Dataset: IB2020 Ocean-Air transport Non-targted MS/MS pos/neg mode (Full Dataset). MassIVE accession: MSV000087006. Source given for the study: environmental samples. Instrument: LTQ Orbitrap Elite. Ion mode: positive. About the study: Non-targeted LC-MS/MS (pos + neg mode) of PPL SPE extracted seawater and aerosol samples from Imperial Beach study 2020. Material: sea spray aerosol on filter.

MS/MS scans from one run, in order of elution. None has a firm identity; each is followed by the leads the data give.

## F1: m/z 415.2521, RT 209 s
87.0435 5 C4H7O2+
89.0591 100 C4H9O2+
107.0698 7 C4H11O3+
130.0854 2
131.0694 3
133.0853 78 C6H13O3+
151.0961 2
157.0480 1
157.9382 1
163.1020 1
177.1117 11 C8H17O4+
183.0848 2
217.1050 1
397.1904 2
Tentatively Nonaethylene glycol, OCCOCCOCCOCCOCCOCCOCCOCCOCCO (C18H38O10, [M+H]+). Likely class: Organooxygen compounds.
Structure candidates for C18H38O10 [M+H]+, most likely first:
  Nonaethylene glycol, OCCOCCOCCOCCOCCOCCOCCOCCOCCO, p=59%
  not listed, p=41%

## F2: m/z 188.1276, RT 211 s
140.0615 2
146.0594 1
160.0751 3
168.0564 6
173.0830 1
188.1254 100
Ion formula C9H18NO3+; adduct and structure open. This scan alone may not settle the call.

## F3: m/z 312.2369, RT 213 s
73.0642 11 C4H9O+
87.0435 100 C4H7O2+
89.0592 70 C4H9O2+
103.0748 21 C5H11O2+
117.0904 29 C6H13O2+
131.0697 40 C6H11O3+
133.0854 86 C6H13O3+
147.1009 31 C7H15O3+
161.1166 9 C8H17O3+
175.0959 51
177.1116 21
209.1373 12 C9H21O5+
267.1790 44 C12H27O6+ loss of C2H7N
280.1660 11
C14H34NO6+; most likely C14H30O6 as [M+NH4]+. No structure assigned.

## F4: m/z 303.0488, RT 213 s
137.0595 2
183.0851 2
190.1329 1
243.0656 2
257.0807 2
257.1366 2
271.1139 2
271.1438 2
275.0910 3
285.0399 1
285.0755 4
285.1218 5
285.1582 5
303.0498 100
Ion formula probably C15H11O7+. This scan alone may not settle the call.

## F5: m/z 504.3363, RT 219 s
87.0436 5 C4H7O2+
89.0592 82 C4H9O2+
107.0698 6 C4H11O3+
131.0698 4 C6H11O3+
133.0854 100 C6H13O3+
134.0885 1
151.0955 2
175.0959 2
177.1115 27 C8H17O4+
221.1373 4
239.1481 2
283.1734 2
327.2008 2
459.2787 4
Tentatively CCOCCOCCOCCOCCOCCOCCOCCOCCOCCOCCO (C22H46O11, [M+NH4]+). Likely class: Organooxygen compounds.
Structure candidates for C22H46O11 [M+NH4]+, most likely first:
  CCOCCOCCOCCOCCOCCOCCOCCOCCOCCOCCO, p=64%
  OCCOCCOCCOCCOCCCCOCCOCCOCCOCCOCCO, p=3%
  not listed, p=33%

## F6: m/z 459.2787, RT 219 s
73.0641 1
87.0435 7 C4H7O2+
89.0591 100 C4H9O2+ (*CCOCCO)
107.0697 9 C4H11O3+ (*OCCOCCO)
130.0857 2
131.0696 3
133.0853 81 C6H13O3+ (*CCOCCOCCO)
149.1168 1
151.0960 2
175.0949 1
177.1114 12 C8H17O4+ (*CCOCCOCCOCCO)
[M+H]+ of C20H42O11, probably decaethylene glycol, OCCOCCOCCOCCOCCOCCOCCOCCOCCOCCO. Likely class: Organooxygen compounds.
Structure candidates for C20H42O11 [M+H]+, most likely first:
  decaethylene glycol, OCCOCCOCCOCCOCCOCCOCCOCCOCCOCCO, p=72%
  not listed, p=28%

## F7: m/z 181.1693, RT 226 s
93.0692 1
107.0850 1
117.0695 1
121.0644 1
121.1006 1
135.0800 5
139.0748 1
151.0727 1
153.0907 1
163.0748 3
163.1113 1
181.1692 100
By mass alone: 121.1006 C9H13+, 107.0850 C8H11+, 93.0692 C7H9+.

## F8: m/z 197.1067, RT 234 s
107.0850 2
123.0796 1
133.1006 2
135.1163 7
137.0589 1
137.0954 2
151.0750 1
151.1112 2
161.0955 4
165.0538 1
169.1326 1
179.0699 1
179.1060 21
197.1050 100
By mass alone: 135.1163 C10H15+, 133.1006 C10H13+, 107.0850 C8H11+.

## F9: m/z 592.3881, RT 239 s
87.0436 9 C4H7O2+
89.0591 93 C4H9O2+
107.0693 7 C4H11O3+
130.0853 3
131.0697 6 C6H11O3+
133.0853 100 C6H13O3+
151.0959 2
175.0957 2
177.1113 22 C8H17O4+
182.1876 6
221.9702 2
337.7321 2
548.7394 2
588.3229 2
C26H58NO13+; most likely C26H54O13 as [M+NH4]+. No structure assigned. Likely class: Organooxygen compounds.
Structure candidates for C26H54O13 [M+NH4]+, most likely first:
  CCOCCOCCOCCOCCOCCOCCOCCOCCOCCOCCOCCOCCO, p=43%
  OCCOCCOCCOCCOCCOCCCCOCCOCCOCCOCCOCCOCCO, p=5%
  not listed, p=52%

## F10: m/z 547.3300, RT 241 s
87.0435 11 C4H7O2+
89.0591 100 C4H9O2+ (*CCOCCO)
107.0695 9 C4H11O3+ (*OCCOCCO)
117.0909 1
130.0858 2
131.0697 4
133.0853 77 C6H13O3+ (*CCOCCOCCO)
175.0959 1
177.1112 13 C8H17O4+ (*CCOCCOCCOCCO)
[M+H]+ of C24H50O13, probably dodecaethylene glycol, OCCOCCOCCOCCOCCOCCOCCOCCOCCOCCOCCOCCO. Likely class: Organooxygen compounds.
Structure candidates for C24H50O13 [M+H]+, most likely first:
  dodecaethylene glycol, OCCOCCOCCOCCOCCOCCOCCOCCOCCOCCOCCOCCO, p=84%
  not listed, p=16%

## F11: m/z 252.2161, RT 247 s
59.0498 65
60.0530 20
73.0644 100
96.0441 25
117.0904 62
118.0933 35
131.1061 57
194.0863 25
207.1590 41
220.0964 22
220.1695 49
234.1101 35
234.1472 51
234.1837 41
Ion formula probably C12H30NO4+. This scan alone may not settle the call.

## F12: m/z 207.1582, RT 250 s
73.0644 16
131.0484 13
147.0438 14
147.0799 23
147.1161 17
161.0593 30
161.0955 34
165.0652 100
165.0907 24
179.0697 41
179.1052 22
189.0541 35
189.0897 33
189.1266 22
Ion formula C10H23O4+; adduct and structure open. This scan alone may not settle the call.

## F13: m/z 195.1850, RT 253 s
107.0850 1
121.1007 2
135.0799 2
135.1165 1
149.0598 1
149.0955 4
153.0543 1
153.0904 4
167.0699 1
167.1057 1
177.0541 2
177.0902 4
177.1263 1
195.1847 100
By mass alone: 135.1165 C10H15+, 121.1007 C9H13+, 107.0850 C8H11+.

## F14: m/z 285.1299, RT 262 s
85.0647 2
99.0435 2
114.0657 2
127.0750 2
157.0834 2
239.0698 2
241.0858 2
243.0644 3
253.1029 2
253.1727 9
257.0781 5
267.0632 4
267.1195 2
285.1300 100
Precursor loses H2O to 267.1195, CH4O to 253.1029. By mass alone: 127.0750 C7H11O2+, 114.0657 C4H8N3O+, 99.0435 C5H7O2+, 85.0647 C5H9O+.

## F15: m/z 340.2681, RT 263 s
73.0279 22 C3H5O2+
80.0546 12
87.0437 10 C4H7O2+
89.0592 100 C4H9O2+
102.0671 9
103.0748 22 C5H11O2+
107.0701 15 C4H11O3+
117.0908 10 C6H13O2+
124.0805 9
133.0857 68 C6H13O3+
177.1119 16 C8H17O4+
210.1486 44
212.1180 11
252.1125 13
Ion formula probably C16H38NO6+.
